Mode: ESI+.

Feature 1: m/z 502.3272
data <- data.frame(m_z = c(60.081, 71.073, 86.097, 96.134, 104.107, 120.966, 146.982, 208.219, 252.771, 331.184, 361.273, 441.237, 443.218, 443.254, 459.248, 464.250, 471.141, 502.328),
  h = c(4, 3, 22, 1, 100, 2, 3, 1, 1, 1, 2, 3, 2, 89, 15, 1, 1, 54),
  ion = c(NA, NA, "C5H12N+", NA, "C5H14NO+", NA, NA, NA, NA, NA, NA, NA, NA, "C21H41NaO6P+", NA, NA, NA, "C24H50NNaO6P+ (precursor)"))
Annotation: Likely formula C24H50NO6P ([M+Na]+, ion C24H50NNaO6P+). Class: Glycerophospholipids. It comes off at 9.6 min. Collision energy 40.

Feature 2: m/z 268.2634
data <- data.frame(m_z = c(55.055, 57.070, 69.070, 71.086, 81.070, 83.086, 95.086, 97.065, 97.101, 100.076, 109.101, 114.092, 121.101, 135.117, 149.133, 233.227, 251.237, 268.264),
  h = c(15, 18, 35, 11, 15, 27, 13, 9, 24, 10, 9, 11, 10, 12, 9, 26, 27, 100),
  ion = c("C4H7+", "C4H9+", "C5H9+", "C5H11+", "C6H9+", "C6H11+", "C7H11+", "C6H9O+", "C7H13+", "C5H10NO+", "C8H13+", "C6H12NO+", "C9H13+", "C10H15+", NA, "C17H29+", "C17H31O+", "C17H34NO+ (precursor)"))
Annotation: A weak lead: FA 17:1 amide, C17H33NO, [M+H]+. It comes off at 9.6 min. Collision energy 40.

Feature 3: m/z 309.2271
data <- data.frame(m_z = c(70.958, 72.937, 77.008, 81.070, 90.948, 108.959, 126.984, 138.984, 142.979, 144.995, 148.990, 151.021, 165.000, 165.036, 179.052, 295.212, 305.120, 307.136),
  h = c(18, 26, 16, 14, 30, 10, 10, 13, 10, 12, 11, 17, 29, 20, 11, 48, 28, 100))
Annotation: Unknown. The spectrum may be mixed. It comes off at 9.7 min. Collision energy 40.

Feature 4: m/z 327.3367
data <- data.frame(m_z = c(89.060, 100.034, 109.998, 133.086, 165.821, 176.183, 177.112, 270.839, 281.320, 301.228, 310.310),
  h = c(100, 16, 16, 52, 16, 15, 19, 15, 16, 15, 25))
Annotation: Best ion formula, uncertain: C20H43N2O+. The call may need more than this one scan. Much of the strong signal is not assigned to this ion. It comes off at 9.7 min. Collision energy 40.

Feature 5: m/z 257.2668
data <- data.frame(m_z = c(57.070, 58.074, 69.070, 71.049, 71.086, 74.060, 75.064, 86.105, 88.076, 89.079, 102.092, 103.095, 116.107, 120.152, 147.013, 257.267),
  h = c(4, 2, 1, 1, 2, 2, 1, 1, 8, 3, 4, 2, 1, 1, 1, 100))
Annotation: No confident match or formula. It comes off at 9.7 min. Collision energy 40.

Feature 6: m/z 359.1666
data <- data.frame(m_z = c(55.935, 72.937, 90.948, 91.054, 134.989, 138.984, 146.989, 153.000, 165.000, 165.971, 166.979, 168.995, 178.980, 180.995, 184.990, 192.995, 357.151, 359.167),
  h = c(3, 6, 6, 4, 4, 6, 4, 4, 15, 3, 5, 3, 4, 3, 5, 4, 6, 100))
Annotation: Unassigned. It comes off at 9.8 min. Collision energy 40.

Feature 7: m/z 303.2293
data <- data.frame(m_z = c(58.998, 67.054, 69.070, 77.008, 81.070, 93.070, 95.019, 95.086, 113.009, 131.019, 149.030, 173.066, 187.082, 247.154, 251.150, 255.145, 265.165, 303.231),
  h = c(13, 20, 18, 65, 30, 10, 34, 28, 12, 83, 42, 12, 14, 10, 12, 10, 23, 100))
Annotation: Composition C18H32NaO2+; not identified further. This ion alone may not settle the call. It comes off at 9.8 min. Collision energy 40.

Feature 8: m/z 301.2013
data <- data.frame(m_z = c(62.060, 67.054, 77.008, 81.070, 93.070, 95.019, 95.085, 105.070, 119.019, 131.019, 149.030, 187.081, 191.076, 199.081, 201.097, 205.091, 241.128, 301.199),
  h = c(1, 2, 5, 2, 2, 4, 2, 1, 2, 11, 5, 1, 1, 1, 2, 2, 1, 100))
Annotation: Unknown. The spectrum may be mixed. It comes off at 9.6 min. Collision energy 40.

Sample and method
Source: Mus musculus
MS platform: Thermo Q Exactive HF hybrid Orbitrap
Genotype: wild type
Treatment: room temperature control 23 C
Time: 2 days
Method: positive mode, BEH C18
Material: brown adipose tissue
Study: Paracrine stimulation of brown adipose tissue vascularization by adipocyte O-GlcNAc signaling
